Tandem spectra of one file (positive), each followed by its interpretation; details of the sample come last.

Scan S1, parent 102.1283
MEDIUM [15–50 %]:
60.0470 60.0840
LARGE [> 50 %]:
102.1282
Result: Best ion formula, uncertain: C6H16N+. Observed at 69 s.

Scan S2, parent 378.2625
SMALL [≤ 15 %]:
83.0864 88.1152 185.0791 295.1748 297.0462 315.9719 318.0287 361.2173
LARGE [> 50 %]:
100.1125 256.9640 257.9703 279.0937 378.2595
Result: Small ions: 100.1125 C6H14N+, 83.0864 C6H11+. Observed at 69 s.

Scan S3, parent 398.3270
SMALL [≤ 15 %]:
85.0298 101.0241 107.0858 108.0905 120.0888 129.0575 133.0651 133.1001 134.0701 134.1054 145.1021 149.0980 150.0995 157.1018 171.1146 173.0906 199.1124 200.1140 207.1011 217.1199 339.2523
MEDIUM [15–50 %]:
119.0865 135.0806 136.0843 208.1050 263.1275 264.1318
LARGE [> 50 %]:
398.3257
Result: Best ion formula, uncertain: C23H44NO4+. Observed at 70 s.

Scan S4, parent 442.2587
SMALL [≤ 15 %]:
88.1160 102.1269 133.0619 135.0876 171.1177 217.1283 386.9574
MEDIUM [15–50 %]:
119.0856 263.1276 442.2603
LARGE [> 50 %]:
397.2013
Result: Mass differences fit C2H7N to 397.2013. Small ions: 119.0856 C9H11+, 102.1269 C6H16N+. Observed at 70 s.

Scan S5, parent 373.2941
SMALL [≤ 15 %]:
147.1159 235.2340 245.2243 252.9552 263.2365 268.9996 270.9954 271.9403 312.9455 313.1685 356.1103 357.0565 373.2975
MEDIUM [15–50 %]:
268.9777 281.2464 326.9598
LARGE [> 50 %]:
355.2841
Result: A weak lead: MG 18:1;O, C21H40O5, [M+H]+. Observed at 72 s.
Peak assignments: 373.2975 precursor; 355.2841 C21H39O4+; 281.2464 C18H33O2+; 263.2365 C18H31O+

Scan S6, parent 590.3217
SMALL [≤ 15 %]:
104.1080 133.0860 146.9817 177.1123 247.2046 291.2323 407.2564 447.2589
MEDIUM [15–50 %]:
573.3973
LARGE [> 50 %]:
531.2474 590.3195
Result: Probably LPC 22:6, C30H50NO7P, as [M+Na]+. Observed at 75 s.
Peak assignments: 590.3195 precursor; 531.2474 C27H41NaO7P+; 291.2323 C19H31O2+; 104.1080 C5H14NO+

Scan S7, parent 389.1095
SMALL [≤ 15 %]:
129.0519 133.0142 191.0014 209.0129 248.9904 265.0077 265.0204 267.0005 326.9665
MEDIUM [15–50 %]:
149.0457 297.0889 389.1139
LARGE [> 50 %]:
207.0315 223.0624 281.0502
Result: Reads as siloxane background ion. Observed at 77 s.

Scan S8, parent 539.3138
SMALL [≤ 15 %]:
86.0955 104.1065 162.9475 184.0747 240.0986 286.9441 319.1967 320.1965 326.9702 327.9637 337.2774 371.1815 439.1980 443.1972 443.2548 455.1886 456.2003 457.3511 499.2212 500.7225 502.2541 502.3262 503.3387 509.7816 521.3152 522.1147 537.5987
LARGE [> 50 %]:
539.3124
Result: Mass differences fit HCl to 503.3387. Small ions: 104.1065 C5H14NO+, 86.0955 C5H12N+. Often a marker: 104.1065 (choline); isomers are possible. Observed at 77 s.

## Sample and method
Run type: pooled QC
Project: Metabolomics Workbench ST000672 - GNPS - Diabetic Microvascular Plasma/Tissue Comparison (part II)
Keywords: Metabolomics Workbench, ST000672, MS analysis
